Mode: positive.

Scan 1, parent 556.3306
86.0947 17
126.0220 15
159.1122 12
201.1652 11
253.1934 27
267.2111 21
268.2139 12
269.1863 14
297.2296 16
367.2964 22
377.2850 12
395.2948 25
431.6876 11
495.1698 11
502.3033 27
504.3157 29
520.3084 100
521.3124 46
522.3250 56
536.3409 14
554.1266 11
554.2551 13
Precursor loses 2 H2O to 520.3084. By mass alone: 86.0947 C5H12N+. Eluted at 6.2 min.

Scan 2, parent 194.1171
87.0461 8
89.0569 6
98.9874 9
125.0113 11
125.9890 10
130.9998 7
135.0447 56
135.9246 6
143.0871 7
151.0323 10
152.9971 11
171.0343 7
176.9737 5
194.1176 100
The ion is C11H16NO2+. This scan alone may not settle the call. Eluted at 6.2 min.

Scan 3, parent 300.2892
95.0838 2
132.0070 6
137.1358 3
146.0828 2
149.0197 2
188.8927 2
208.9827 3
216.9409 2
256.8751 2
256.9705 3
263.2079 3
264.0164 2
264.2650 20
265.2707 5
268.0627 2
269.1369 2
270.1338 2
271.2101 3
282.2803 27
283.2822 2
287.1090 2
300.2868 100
The ion is C18H38NO2+. Eluted at 6.2 min.

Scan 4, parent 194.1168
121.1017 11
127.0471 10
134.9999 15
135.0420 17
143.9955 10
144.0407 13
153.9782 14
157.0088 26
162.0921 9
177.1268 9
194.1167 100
Precursor loses C3H9N to 135.0420. Tentative composition C11H16NO2+. Eluted at 6.3 min.

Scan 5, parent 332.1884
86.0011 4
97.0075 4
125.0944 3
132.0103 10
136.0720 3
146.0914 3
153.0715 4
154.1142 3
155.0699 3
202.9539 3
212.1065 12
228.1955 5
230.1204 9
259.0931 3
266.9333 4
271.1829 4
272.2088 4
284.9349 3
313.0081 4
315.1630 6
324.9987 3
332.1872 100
Not annotated. Eluted at 6.3 min.

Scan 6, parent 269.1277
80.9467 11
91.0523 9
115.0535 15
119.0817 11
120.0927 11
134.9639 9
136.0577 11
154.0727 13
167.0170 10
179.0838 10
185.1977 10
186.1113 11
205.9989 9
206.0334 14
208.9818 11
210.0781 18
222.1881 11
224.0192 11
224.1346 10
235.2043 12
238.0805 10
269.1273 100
The ion is C16H17N2O2+. This scan alone may not settle the call. Eluted at 6.3 min.

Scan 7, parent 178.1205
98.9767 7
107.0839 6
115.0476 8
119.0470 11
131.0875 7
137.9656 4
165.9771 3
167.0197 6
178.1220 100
Precursor loses C3H9N to 119.0470. The ion is C11H16NO+. This scan alone may not settle the call. Eluted at 6.3 min.

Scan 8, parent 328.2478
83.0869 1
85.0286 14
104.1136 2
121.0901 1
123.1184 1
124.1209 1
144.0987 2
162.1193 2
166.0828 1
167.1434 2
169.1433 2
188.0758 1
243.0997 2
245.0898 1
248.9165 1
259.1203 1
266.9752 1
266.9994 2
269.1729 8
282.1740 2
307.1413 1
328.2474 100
Precursor loses C3H9N to 269.1729. Tentative composition C18H34NO4+. Class: Fatty Acyls. Confidence 0.80. Eluted at 6.3 min.

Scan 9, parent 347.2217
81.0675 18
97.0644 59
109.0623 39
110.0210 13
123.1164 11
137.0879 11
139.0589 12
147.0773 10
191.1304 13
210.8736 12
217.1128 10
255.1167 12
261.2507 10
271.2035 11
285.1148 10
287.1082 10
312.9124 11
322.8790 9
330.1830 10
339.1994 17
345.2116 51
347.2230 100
Tentative composition C21H31O4+. Some main peaks are unassigned, so the spectrum may be mixed. Eluted at 6.4 min.

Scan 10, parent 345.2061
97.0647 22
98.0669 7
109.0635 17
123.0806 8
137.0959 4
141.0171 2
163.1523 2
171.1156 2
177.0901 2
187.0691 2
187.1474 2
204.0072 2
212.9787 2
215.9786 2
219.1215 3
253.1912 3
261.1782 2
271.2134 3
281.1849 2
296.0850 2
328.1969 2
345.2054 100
Likely formula C21H28O4 ([M+H]+, ion C21H29O4+). Class: Steroids and steroid derivatives. Confidence 0.75. Eluted at 6.4 min.
Ranked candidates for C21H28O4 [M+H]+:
  CC12CCC(=O)C=C1CCC1C2CCC2(C)C1CC1OCC(=O)C12O, p=0.05
  CC(=O)OC1C(=O)CC2C3CCC4=CC(=O)CCC4(C)C3CCC12C, p=0.05
  CC(=O)OC1CCC2C3CCC4=CC(=O)CCC4(C)C3CCC12C=O, p=0.05
  CC(=O)C1(O)CC(=O)C2C3CCC4=CC(=O)CCC4(C)C3CCC21C, p=0.04
  CC12CCC(=O)C=C1CCC1C2CCC2(C)C(C(=O)C(=O)O)CCC12, p=0.04
  none of these, p=0.77

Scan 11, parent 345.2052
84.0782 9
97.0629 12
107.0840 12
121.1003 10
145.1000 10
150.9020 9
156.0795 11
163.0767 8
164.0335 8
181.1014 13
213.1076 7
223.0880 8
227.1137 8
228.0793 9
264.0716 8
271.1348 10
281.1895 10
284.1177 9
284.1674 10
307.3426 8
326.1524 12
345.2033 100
Precursor loses CH2O2 + H2O to 281.1895. Tentative composition C21H29O4+. Eluted at 6.5 min.

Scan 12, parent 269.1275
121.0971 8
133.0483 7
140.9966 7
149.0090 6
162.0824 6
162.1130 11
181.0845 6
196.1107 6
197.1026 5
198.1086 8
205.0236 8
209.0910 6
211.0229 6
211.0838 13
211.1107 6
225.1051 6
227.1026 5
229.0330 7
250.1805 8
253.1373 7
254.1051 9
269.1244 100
Tentative composition C16H17N2O2+. Eluted at 6.5 min.

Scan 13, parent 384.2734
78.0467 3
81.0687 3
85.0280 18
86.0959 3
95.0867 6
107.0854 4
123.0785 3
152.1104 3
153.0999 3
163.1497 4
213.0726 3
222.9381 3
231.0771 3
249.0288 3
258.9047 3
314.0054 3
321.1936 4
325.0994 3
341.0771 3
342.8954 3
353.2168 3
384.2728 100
Tentative composition C21H38NO5+. Eluted at 6.5 min.

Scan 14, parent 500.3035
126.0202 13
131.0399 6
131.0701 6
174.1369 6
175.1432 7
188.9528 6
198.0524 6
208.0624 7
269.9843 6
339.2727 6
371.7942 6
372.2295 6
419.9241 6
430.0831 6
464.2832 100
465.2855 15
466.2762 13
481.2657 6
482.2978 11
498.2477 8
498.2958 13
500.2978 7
Precursor loses 2 H2O to 464.2832. Likely Taurodeoxycholic acid, CC(CCC(=O)NCCS(=O)(=O)O)C1CCC2C3CCC4CC(O)CCC4(C)C3CC(O)C12C or a close isomer (C26H45NO6S, [M+H]+). Class: Steroids and steroid derivatives. Confidence 0.83. Eluted at 6.5 min.
Ranked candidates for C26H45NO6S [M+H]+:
  Taurodeoxycholic acid, CC(CCC(=O)NCCS(=O)(=O)O)C1CCC2C3CCC4CC(O)CCC4(C)C3CC(O)C12C, p=0.35
  CC(CCC(=O)NCCS(=O)(=O)O)C1CCC2C3C(O)CC4C(O)CCCC4(C)C3CCC12C, p=0.07
  CC(CCC(=O)NCCS(=O)(=O)O)C1CCC2C1C(C)CC1C2C(O)CC2CC(O)CCC21C, p=0.06
  Taurochenodeoxycholic acid, CC(CCC(=O)NCCS(=O)(=O)O)C1CCC2C3C(O)CC4CC(O)CCC4(C)C3CCC12C, p=0.05
  none of these, p=0.47

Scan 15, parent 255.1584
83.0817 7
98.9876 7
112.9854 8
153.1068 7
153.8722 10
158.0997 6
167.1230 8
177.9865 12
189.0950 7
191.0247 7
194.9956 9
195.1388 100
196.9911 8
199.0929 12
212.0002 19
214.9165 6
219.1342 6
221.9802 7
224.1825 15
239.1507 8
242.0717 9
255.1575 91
The ion is C12H24NaO4+. This scan alone may not settle the call. Eluted at 6.5 min.

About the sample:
Source: Mus musculus
Instrument: maXis
Sample: health: autism spectrum disorder model
Title: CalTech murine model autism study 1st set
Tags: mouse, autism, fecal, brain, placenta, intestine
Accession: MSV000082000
